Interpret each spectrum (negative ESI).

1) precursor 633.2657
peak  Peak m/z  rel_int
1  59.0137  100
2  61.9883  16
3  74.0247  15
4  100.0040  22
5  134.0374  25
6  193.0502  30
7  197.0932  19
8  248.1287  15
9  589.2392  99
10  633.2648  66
By mass alone: 100.0040 C3H2NO3-, 74.0247 C2H4NO2-, 59.0137 C2H3O2-. No confident formula. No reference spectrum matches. Collision energy 27.5.

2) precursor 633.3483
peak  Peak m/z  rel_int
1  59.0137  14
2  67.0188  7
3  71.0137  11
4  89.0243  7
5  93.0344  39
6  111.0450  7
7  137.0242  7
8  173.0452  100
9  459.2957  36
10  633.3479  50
By mass alone: 111.0450 C6H7O2-, 93.0344 C6H5O-, 89.0243 C3H5O3-, 71.0137 C3H3O2-, 67.0188 C4H3O-, 59.0137 C2H3O2-. No confident formula. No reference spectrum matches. Collision energy 27.5.

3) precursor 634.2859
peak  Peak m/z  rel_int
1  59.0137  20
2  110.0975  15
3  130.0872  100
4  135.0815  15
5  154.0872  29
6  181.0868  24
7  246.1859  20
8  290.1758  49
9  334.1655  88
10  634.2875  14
By mass alone: 135.0815 C9H11O-, 130.0872 C6H12NO2-, 110.0975 C7H12N-, 59.0137 C2H3O2-. No confident formula. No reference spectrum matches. Collision energy 27.5.

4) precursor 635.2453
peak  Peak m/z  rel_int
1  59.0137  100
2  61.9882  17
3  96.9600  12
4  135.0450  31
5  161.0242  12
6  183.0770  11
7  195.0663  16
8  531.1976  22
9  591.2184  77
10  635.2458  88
By mass alone: 59.0137 C2H3O2-. No confident formula. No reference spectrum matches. Collision energy 27.5.

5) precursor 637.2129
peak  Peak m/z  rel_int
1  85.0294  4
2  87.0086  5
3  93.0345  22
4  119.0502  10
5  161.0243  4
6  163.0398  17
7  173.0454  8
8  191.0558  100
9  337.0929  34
By mass alone: 119.0502 C8H7O-, 93.0345 C6H5O-. No confident formula. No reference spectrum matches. Collision energy 27.5.

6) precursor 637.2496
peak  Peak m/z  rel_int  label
1  134.0373  94  C8H6O2-•
2  149.0608  8  C9H9O2-
3  160.0164  14
4  167.1075  6  C10H15O2-
5  175.0398  14  C10H7O3-
6  193.0503  100  C10H9O4-
7  265.0714  8  C13H13O6-
8  325.0924  9
9  367.1028  7
10  469.1345  25
C31H41O14-; most likely C31H42O14 as [M-H]-. No structure assigned. Collision energy 27.5.

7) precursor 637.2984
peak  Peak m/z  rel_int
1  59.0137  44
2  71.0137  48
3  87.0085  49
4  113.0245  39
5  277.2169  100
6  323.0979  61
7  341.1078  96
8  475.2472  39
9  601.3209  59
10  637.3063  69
Precursor loses C6H10O5 to 475.2472. By mass alone: 113.0245 C5H5O3-, 87.0085 C3H3O3-, 71.0137 C3H3O2-, 59.0137 C2H3O2-. No confident formula. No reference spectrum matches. Collision energy 27.5.

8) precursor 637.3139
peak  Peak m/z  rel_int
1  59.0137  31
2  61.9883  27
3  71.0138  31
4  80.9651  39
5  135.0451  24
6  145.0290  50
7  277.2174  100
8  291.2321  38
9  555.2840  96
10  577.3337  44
By mass alone: 71.0138 C3H3O2-, 59.0137 C2H3O2-. No confident formula. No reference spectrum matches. Collision energy 27.5.

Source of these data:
Study organism: Osmanthus fragrans
Instrument: Q Exactive
Dataset: Reference metabolome of Osmanthus fragrans, several tissues, redundant spectra removed
